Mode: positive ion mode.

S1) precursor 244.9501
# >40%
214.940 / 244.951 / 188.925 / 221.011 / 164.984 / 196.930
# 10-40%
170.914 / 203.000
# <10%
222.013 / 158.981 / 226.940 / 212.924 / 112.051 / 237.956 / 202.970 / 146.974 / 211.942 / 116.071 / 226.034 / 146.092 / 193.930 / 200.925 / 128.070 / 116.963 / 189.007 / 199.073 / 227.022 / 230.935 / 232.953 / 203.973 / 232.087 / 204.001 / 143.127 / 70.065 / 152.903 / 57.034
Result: Likely inorganic or metal-containing ion. Estimated probability 0.80. tR 1.0 min.

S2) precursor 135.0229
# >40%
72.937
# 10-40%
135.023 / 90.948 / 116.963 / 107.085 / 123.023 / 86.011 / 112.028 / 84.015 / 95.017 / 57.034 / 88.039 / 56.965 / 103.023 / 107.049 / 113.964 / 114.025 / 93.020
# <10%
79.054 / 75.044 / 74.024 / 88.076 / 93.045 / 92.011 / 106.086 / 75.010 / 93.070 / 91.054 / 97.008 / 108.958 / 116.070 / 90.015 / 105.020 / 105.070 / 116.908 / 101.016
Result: Small ions: 88.039 C3H6NO2+, 75.044 C3H7O2+, 74.024 C2H4NO2+, 57.034 C3H5O+. Formula: undetermined. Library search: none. tR 1.1 min.

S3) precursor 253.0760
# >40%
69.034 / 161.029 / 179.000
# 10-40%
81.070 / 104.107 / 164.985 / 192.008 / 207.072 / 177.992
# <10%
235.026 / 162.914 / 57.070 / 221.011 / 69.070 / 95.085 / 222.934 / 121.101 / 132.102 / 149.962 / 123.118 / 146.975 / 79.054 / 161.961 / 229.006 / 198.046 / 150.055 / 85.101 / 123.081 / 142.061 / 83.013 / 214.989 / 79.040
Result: Mass differences fit CH2O2 to 207.072. Small ions: 81.070 C6H9+, 69.034 C4H5O+, 57.070 C4H9+. Formula: undetermined. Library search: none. tR 1.1 min.

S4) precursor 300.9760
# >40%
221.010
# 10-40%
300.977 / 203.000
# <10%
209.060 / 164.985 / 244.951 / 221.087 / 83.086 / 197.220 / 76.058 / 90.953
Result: Mass differences fit HPO3 to 221.010, H3PO4 to 203.000. Formula candidates: C11H7Cl2N2O4+ (62% of fragment height). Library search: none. tR 1.1 min.

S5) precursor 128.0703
# >40%
128.071 [C6H10NO2+ precursor]
# 10-40%
82.065 [C5H8N+ (loss of CH2O2)] / 84.044 [C4H6NO+ (loss of C2H4O)] / 84.015 / 93.020 / 100.076 [C5H10NO+ (loss of CO)] / 110.060 [C6H8NO+ (loss of H2O)] / 57.034 [C3H5O+ (loss of C3H5NO)] / 81.070
# <10%
55.055 [C4H7+ (loss of C2H3NO2)] / 83.049 [C5H7O+ (loss of CH3NO)] / 75.010 / 83.085 / 110.024 / 86.060 [C4H8NO+ (loss of C2H2O)] / 71.049 [C4H7O+ (loss of C2H3NO)] / 69.034 [C4H5O+ (loss of C2H5NO)] / 70.065 [C4H8N+ (loss of C2H2O2)] / 104.039 / 85.028 [C4H5O2+ (loss of C2H5N)] / 81.033 [C5H5O+ (loss of CH5NO)] / 58.065 [C3H8N+ (loss of C3H2O2)] / 111.044 [C6H7O2+ (loss of NH3)] / 56.050 [C3H6N+ (loss of C3H4O2)] / 109.028 / 56.965 / 85.065 [C5H9O+ (loss of HNCO)] / 109.065 / 100.024 / 57.070 [C4H9+ (loss of C2HNO2)] / 67.054 [C5H7+ (loss of CH3NO2)] / 99.044 [C5H7O2+ (loss of CH3N)] / 111.055 / 109.101 / 55.018 [C3H3O+ (loss of C3H7NO)] / 92.900
Result: Best ion formula, uncertain: C6H10NO2+. Estimated probability 0.89. tR 1.2 min.

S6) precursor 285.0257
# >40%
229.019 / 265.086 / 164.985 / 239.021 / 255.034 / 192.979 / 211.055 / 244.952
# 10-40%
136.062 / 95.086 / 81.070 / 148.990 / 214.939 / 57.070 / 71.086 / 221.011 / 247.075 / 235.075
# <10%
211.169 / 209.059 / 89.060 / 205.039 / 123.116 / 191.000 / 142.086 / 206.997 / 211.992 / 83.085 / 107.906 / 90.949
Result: Mass differences fit CH2O2 to 239.021, CH2O2 + H2O to 221.011. Small ions: 136.062 C5H6N5+, 89.060 C4H9O2+, 83.085 C6H11+, 81.070 C6H9+, 71.086 C5H11+, 57.070 C4H9+. Possible markers: 136.062 (protonated adenine). Formula: undetermined. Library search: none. tR 1.2 min.

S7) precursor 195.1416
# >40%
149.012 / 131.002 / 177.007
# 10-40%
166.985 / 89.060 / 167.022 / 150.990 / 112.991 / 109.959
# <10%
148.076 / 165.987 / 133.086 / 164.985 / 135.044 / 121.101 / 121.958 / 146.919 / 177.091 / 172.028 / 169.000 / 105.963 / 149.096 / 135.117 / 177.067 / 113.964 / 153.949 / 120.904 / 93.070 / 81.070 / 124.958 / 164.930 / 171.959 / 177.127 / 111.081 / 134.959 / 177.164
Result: Formula: undetermined. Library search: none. tR 1.2 min.

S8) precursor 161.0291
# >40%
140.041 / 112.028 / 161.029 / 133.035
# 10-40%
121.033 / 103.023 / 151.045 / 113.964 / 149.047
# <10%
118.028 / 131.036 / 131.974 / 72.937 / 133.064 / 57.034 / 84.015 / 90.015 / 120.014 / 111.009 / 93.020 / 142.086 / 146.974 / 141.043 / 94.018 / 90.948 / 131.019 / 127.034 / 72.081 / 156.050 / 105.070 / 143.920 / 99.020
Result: Likely magnesium adduct ion: MgC5H8NO2Na+. Estimated probability 0.67. tR 1.2 min.

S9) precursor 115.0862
# >40%
115.087 [C5H11N2O+ precursor]
# 10-40%
58.065 [C3H8N+ (loss of C2H3NO)] / 87.092 [C4H11N2+ (loss of CO)]
# <10%
56.050 [C3H6N+ (loss of C2H5NO)] / 60.045 [C2H6NO+ (loss of C3H5N)] / 74.060 [C3H8NO+ (loss of C2H3N)] / 57.034 [C3H5O+ (loss of C2H6N2)] / 69.070 / 72.937 / 98.060 [C5H8NO+ (loss of NH3)] / 56.965 / 76.026 / 87.055
Result: Tentatively 1,3-Dimethyl-2-imidazolidinone, CN1CCN(C)C1=O (C5H10N2O, [M+H]+). Estimated probability 0.66. tR 1.2 min.
Structure candidates for C5H10N2O [M+H]+, most likely first: 1,3-Dimethyl-2-imidazolidinone, CN1CCN(C)C1=O: 66%; 1-methylpiperazin-2-one, CN1CCNCC1=O: 7%; none of these: 27%

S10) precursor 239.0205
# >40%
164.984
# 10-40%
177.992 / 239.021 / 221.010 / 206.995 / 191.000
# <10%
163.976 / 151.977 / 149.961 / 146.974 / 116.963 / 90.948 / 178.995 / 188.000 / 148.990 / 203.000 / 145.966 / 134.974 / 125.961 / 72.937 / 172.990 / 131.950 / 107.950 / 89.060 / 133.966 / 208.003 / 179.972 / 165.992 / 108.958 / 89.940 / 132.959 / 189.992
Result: Likely iron adduct ion: FeC6H15O6+. Estimated probability 0.93. tR 1.2 min.

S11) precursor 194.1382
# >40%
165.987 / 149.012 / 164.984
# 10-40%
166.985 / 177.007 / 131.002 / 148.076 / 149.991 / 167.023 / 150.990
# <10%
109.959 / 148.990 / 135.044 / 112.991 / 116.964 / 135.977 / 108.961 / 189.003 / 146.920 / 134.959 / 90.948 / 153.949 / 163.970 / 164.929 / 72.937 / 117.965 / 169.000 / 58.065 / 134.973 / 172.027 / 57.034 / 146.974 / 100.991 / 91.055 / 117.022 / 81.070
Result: Best ion formula, uncertain: C8H20NO4+. This ion alone may not settle the call. Some main peaks are unassigned, so the spectrum may be mixed. tR 1.3 min.

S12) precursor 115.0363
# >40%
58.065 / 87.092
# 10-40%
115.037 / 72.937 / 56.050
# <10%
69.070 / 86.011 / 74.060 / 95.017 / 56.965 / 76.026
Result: Formula: undetermined. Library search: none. tR 1.3 min.

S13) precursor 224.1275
# >40%
224.128 [C12H18NO3+ precursor] / 165.055 [C9H9O3+ (loss of C3H9N)]
# 10-40%
182.951 / 93.070 [C7H9+] / 121.065 [C8H9O+] / 58.065 [C3H8N+]
# <10%
60.081 [C3H10N+] / 164.985 / 79.054 [C6H7+] / 149.012 / 149.039 / 178.086 [C10H12NO2+ (loss of C2H6O)] / 164.941 / 152.940 / 167.049 / 155.975 / 135.023 / 167.023 / 200.960 / 160.076 / 131.001 / 146.974 / 177.956 / 119.049 / 108.914 / 91.054 / 124.039 / 123.024 / 76.039 / 153.034 / 120.914 / 138.924
Result: The ion is C12H18NO3+. A better scan would help confirm this. Estimated probability 0.98. tR 1.3 min.
Structure candidates for C12H18NO3 [M]+, most likely first: tyrosine betaine, C[N+](C)(C)C(Cc1ccc(O)cc1)C(=O)O: 9%; C[N+](C)(C)CC(OC(=O)O)c1ccccc1 (in silico): 4%; none of these: 87%

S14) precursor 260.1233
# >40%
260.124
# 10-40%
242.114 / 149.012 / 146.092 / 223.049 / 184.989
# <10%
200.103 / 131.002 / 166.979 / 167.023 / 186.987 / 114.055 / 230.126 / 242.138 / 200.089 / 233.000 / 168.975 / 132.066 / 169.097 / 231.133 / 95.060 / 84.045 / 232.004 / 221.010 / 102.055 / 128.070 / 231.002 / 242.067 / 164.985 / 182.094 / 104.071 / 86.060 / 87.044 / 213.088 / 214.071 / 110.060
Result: Mass differences fit H2O to 242.114, C2H4O2 to 200.103. Small ions: 169.097 C8H13N2O2+, 146.092 C5H12N3O2+, 114.055 C5H8NO2+, 95.060 C5H7N2+, 84.045 C4H6NO+. Formula: undetermined. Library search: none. tR 1.3 min.

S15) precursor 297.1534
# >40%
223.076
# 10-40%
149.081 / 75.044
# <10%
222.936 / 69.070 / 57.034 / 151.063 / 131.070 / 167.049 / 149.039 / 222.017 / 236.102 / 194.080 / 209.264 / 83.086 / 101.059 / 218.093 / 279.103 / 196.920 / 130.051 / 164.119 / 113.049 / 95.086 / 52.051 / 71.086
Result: Best ion formula, uncertain: C12H25O8+. Some main peaks are unassigned, so the spectrum may be mixed. tR 1.4 min.

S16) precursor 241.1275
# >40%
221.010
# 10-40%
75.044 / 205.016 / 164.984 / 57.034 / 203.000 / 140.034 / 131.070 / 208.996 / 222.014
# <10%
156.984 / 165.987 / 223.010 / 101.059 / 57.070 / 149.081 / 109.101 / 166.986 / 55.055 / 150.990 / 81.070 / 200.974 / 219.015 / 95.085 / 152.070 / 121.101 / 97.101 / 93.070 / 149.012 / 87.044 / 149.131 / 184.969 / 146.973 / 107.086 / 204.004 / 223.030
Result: Ion C9H21O7+, likely [M+H]+ of C9H20O7; structure open. Some main peaks are unassigned, so the spectrum may be mixed. tR 1.4 min.

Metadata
Species: Equus quagga boehmi
Acquired on: Q Exactive
Method: LC-MS/MS, Q Exactive, DDA
Material: feces
Extract: 50% methanol
Title: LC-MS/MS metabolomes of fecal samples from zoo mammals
Tags: Feces
MassIVE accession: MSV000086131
